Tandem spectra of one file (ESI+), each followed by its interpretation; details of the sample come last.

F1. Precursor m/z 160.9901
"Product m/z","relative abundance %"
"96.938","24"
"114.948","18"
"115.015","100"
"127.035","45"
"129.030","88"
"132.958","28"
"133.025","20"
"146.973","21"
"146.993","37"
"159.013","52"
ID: Likely magnesium adduct ion: MgC7H5OS+. Confidence 0.63. tR 7.8 min.

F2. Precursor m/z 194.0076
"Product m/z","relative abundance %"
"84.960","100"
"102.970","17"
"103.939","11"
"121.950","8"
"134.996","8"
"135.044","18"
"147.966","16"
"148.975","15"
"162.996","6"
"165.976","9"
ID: Likely inorganic or metal-containing ion. Confidence 0.80. tR 7.9 min.

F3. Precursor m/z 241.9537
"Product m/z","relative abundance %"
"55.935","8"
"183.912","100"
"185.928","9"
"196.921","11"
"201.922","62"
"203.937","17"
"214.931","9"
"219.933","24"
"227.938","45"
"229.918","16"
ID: Likely inorganic or metal-containing ion. Confidence 0.80. tR 7.9 min.

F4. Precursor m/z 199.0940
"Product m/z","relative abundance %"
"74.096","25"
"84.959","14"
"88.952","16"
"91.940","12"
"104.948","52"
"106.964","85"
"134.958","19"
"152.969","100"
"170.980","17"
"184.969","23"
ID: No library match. No formula scored well. tR 7.9 min.

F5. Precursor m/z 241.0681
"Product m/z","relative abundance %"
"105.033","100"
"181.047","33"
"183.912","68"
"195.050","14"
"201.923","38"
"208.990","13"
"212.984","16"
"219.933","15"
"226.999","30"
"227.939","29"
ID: Tentatively triacetin, CC(=O)OCC(COC(C)=O)OC(C)=O or a related isomer (C9H14O6, [M+Na]+). Much of the strong signal is not assigned to this ion. tR 7.9 min.

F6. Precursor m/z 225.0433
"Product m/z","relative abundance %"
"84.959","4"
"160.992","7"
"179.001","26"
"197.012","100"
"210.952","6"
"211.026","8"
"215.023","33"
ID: Likely metal adduct ion. Confidence 0.76. tR 7.9 min.

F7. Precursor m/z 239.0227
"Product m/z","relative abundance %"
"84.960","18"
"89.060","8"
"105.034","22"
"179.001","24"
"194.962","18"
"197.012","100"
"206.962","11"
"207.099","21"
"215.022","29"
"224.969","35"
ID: Likely metal adduct ion. Confidence 0.59. tR 7.9 min.

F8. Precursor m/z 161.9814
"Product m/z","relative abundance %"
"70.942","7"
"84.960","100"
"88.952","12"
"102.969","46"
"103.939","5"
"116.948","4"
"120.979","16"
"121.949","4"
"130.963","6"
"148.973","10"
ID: Likely inorganic or metal-containing ion. Confidence 0.80. tR 7.9 min.

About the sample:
Organism or sample type: Mus musculus
MS platform: Q Exactive HF
Study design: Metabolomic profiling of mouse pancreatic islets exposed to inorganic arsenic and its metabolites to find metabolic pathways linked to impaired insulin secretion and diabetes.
Material: pancreatic islets
Data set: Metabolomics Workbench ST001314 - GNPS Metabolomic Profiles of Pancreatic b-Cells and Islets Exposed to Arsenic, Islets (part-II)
